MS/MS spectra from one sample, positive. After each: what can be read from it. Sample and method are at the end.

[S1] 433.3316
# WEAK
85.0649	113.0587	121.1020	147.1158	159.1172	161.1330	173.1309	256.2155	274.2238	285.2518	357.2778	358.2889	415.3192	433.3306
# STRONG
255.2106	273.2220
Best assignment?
[M+H]+ of C27H44O4; a weak lead is Barbourgenin, CC1C2C(CC3C4CCC5CC(O)CCC5(C)C4CCC32C)OC12CCC(CO)CO2 or something close to it. Estimated probability 0.50. Eluted at 449 s.
Peaks:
- m/z 433.3306 precursor
- m/z 357.2778 C24H37O2+ (loss of C3H8O2)
- m/z 273.2220 C19H29O+ (loss of C8H16O3)
- m/z 255.2106 C19H27+ (loss of C8H18O4)
- m/z 161.1330 C12H17+
- m/z 159.1172 C12H15+
- m/z 121.1020 C9H13+
- m/z 85.0649 C5H9O+

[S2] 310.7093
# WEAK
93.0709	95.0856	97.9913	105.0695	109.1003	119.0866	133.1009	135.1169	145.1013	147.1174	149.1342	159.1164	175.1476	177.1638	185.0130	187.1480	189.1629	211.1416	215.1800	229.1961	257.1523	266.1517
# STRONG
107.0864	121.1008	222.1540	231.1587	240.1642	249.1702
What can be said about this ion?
By mass alone: 105.0695 C8H9+, 95.0856 C7H11+. Eluted at 461 s.

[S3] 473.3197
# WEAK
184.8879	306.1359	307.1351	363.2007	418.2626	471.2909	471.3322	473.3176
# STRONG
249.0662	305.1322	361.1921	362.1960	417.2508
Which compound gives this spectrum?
Tentative composition C29H46O3P+. A better scan would help confirm this. Eluted at 575 s.

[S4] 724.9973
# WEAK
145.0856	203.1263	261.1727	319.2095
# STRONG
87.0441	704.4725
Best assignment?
By mass alone: 145.0856 C7H13O3+, 87.0441 C4H7O2+. Eluted at 596 s.

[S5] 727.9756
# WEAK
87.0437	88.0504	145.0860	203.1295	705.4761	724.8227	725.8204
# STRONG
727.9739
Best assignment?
By mass alone: 145.0860 C7H13O3+, 87.0437 C4H7O2+. Eluted at 597 s.

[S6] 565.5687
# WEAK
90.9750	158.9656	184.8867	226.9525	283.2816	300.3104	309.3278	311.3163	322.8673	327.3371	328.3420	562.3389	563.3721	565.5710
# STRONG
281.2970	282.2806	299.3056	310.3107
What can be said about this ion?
Tentative composition C36H73N2O2+. The call may need more than this one scan. Eluted at 635 s.

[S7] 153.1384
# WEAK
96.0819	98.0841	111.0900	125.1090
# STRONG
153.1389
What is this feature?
Tentative composition C9H17N2+. A better scan would help confirm this. Eluted at 673 s.

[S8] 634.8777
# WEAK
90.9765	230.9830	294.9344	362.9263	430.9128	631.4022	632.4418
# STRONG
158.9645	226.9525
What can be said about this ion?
Reads as inorganic or metal-containing ion. Estimated probability 0.80. Eluted at 692 s.

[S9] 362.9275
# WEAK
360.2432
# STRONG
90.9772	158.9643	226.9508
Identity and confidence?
Reads as inorganic or metal-containing ion. Estimated probability 0.80. Eluted at 693 s.

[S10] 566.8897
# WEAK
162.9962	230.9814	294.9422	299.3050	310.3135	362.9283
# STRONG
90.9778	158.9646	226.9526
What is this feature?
Reads as inorganic or metal-containing ion. Estimated probability 0.80. Eluted at 693 s.

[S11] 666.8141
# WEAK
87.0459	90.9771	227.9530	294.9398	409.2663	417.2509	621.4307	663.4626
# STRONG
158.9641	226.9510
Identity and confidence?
Reads as inorganic or metal-containing ion. Estimated probability 0.80. Eluted at 698 s.

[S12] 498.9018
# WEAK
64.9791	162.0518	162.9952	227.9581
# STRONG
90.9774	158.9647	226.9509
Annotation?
Probably not a sample metabolite as such: salt cluster ion, C7H3O10F6Na6+. Estimated probability 0.96. Eluted at 698 s.

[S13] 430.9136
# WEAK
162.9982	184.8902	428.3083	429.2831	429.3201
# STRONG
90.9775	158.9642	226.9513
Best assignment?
Probably not a sample metabolite as such: salt cluster ion, C6H6O12Na7+. Estimated probability 0.84. Eluted at 708 s.

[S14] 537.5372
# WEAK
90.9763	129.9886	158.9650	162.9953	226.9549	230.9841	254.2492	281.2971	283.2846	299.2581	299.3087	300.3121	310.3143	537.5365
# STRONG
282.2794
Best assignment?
[M+H]+ of C34H68N2O2; a weak lead is N-[2-(hexadecanoylamino)ethyl]hexadecanamide, CCCCCCCCCCCCCCCC(=O)NCCNC(=O)CCCCCCCCCCCCCCC or something close to it. A better scan would help confirm this. Estimated probability 0.53. Eluted at 711 s.
Peaks:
- m/z 537.5365 precursor
- m/z 282.2794 C18H36NO+
Chance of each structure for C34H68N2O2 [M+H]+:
- N-[2-(hexadecanoylamino)ethyl]hexadecanamide, CCCCCCCCCCCCCCCC(=O)NCCNC(=O)CCCCCCCCCCCCCCC: 0.53
- not listed: 0.47

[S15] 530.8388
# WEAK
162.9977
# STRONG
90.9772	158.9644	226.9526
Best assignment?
Probably not a sample metabolite as such: salt cluster ion, C5H9O12Cl2Na7K+. Estimated probability 0.85. Eluted at 713 s.

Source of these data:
Organism or sample type: Mus musculus
Mass spectrometer: maXis
Preparation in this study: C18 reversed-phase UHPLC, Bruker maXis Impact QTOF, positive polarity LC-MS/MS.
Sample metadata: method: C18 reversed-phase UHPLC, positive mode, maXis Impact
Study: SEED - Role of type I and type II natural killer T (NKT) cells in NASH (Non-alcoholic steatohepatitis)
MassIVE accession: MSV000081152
